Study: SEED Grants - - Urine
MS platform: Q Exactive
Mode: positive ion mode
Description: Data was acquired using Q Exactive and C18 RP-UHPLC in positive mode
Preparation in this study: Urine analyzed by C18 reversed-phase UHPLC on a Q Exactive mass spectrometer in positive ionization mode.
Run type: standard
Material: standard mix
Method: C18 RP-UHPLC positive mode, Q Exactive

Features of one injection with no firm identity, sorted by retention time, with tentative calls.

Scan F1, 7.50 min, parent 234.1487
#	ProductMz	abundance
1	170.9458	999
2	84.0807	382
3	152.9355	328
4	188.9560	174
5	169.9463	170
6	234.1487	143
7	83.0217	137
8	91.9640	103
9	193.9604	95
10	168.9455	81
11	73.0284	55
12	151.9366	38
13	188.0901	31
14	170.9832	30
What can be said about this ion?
Fragment formulas: 84.0807 C5H10N+, 73.0284 C3H5O2+. Composition C14H20NO2+; not identified further. Some main peaks are unassigned, so the spectrum may be mixed.

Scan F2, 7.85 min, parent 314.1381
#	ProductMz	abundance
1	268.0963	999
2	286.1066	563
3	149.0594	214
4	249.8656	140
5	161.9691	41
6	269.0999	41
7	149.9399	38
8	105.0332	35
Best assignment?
Precursor loses C2H4 to 286.1066, C2H6O to 268.0963. Fragments: 286.1066 C16H16NO4+, 268.0963 C16H14NO3+, 149.0594 C9H9O2+. [M+H]+ of C18H19NO4; probably Coumarin 314, CCOC(=O)c1cc2cc3c4c(c2oc1=O)CCCN4CCC3 or a near isomer. Likely class: Coumarins and derivatives. Estimated probability 0.83.
Ranked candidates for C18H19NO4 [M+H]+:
- Coumarin 314, CCOC(=O)c1cc2cc3c4c(c2oc1=O)CCCN4CCC3, p=47%
- none of these, p=53%

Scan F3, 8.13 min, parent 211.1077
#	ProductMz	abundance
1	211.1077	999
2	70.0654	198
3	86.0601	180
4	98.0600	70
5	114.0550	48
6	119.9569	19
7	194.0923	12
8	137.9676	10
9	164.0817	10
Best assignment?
Assigned ions: 114.0550 C5H8NO2+, 98.0600 C5H8NO+, 86.0601 C4H8NO+, 70.0654 C4H8N+. Tentatively Cyclic-Pro-hyp, O=C1C2CC(O)CN2C(=O)C2CCCN12 or a related isomer (C10H14N2O3, [M+H]+). Likely class: Carboxylic acids and derivatives. Estimated probability 0.61.
Ranked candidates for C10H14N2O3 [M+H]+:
- Cyclic-Pro-hyp, O=C1C2CC(O)CN2C(=O)C2CCCN12, p=61%
- none of these, p=39%

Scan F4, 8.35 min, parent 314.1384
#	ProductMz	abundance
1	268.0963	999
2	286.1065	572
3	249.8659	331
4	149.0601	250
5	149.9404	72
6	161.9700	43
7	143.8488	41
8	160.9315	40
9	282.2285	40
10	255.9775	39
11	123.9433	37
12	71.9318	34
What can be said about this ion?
Precursor loses C2H4 to 286.1065, C2H6O to 268.0963. Peaks explained: 286.1065 C16H16NO4+, 268.0963 C16H14NO3+, 149.0601 C9H9O2+. [M+H]+ of C18H19NO4; probably Coumarin 314, CCOC(=O)c1cc2cc3c4c(c2oc1=O)CCCN4CCC3 or a near isomer. Estimated probability 0.80.
Ranked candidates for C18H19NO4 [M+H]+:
- Coumarin 314, CCOC(=O)c1cc2cc3c4c(c2oc1=O)CCCN4CCC3, p=45%
- none of these, p=55%

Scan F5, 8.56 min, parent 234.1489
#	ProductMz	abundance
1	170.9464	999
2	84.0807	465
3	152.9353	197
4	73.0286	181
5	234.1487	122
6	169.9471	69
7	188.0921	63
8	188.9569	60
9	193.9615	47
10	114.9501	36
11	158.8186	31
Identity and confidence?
Fragment formulas: 84.0807 C5H10N+, 73.0286 C3H5O2+. Composition C14H20NO2+; not identified further. Some main peaks are unassigned, so the spectrum may be mixed.

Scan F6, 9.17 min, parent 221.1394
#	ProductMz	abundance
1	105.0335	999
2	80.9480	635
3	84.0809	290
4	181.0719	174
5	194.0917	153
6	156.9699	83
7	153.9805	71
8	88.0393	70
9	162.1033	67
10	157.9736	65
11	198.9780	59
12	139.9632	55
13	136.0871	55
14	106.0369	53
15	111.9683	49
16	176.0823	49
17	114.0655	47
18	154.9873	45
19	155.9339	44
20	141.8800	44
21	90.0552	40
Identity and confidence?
Best ion formula, uncertain: C11H17N4O+. Another ion of the same compound would help confirm this. Estimated probability 0.75.

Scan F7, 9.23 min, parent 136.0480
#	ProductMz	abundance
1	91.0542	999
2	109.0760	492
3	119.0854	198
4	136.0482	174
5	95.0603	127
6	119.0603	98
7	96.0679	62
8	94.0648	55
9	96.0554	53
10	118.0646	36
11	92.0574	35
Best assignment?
Fragments with one fitting formula: 96.0554 C4H6N3+.

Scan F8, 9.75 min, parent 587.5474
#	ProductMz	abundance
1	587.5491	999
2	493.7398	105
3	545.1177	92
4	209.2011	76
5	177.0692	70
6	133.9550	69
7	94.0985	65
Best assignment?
Composition C36H72N2NaO2+; not identified further. Another ion of the same compound would help confirm this.

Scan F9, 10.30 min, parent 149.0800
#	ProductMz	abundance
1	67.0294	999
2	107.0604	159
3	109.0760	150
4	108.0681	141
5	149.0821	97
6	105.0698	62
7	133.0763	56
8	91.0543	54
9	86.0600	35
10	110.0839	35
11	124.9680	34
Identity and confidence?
Assigned ions: 107.0604 C6H7N2+, 67.0294 C3H3N2+. Likely formula C7H8N4 ([M+H]+, ion C7H9N4+). Estimated probability 0.90.

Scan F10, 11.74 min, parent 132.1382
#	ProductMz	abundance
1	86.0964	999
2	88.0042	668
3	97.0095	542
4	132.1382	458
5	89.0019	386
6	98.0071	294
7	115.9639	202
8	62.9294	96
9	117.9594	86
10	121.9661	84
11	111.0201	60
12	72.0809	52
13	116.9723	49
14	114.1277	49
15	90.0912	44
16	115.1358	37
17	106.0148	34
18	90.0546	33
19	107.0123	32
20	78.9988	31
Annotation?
Precursor loses C2H6O to 86.0964. Fragments: 114.1277 C7H16N+, 90.0912 C4H12NO+, 86.0964 C5H12N+, 72.0809 C4H10N+. Likely formula C7H17NO ([M+H]+, ion C7H18NO+). Some main peaks are unassigned, so the spectrum may be mixed.

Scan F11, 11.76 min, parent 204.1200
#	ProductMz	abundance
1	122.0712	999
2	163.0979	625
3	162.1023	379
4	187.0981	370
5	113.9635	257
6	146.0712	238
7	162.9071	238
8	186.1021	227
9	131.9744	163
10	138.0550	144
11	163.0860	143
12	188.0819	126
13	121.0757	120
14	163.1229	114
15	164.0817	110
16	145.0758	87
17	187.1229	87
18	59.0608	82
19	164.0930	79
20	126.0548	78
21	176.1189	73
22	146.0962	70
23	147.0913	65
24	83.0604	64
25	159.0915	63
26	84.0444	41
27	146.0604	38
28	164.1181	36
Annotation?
Fragments with one fitting formula: 122.0712 C6H8N3+, 121.0757 C7H9N2+.
